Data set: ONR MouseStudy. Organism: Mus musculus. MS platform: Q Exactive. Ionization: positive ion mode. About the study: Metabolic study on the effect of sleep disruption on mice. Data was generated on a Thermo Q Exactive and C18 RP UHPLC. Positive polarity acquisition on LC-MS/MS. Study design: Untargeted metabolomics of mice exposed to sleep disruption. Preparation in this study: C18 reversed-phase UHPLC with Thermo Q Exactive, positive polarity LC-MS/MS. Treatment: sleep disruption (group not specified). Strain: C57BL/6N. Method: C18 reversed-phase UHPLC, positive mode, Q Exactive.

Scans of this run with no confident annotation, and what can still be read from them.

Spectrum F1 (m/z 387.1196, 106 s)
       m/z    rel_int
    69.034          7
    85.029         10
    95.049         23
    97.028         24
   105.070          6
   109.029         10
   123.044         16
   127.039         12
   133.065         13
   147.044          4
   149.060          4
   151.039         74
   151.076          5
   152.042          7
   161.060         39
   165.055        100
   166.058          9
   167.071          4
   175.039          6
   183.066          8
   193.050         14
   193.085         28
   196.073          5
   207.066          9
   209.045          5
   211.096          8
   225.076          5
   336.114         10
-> Small ions: 123.044 C7H7O2+, 109.029 C6H5O2+, 105.070 C8H9+, 85.029 C4H5O2+, 69.034 C4H5O+. Candidate ion formulas, none certain: C22H20NaO5+, score 0.11; C19H19N2O7+, score 0.09.

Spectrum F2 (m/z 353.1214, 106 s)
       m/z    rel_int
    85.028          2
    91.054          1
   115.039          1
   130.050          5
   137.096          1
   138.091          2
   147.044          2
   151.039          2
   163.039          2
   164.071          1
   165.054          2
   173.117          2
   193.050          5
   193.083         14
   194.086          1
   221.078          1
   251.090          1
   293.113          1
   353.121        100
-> Small ions: 130.050 C5H8NO3+, 85.028 C4H5O2+.

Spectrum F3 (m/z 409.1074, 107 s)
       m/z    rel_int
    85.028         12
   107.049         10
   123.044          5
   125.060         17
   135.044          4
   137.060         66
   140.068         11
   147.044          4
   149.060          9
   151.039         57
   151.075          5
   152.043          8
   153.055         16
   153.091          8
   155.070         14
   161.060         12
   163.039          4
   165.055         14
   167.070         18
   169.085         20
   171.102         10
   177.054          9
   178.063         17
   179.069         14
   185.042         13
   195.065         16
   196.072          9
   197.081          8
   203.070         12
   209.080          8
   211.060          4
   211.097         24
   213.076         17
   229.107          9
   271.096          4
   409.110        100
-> Candidate ion formulas, none certain: C26H17O5+, score 0.53. Assuming C26H17O5+: peaks explained: 177.054 C10H9O3+, 163.039 C9H7O3+, 161.060 C10H9O2+, 151.039 C8H7O3+, 147.044 C9H7O2+, 135.044 C8H7O2+, 123.044 C7H7O2+, 107.049 C7H7O+, 85.028 C4H5O2+.
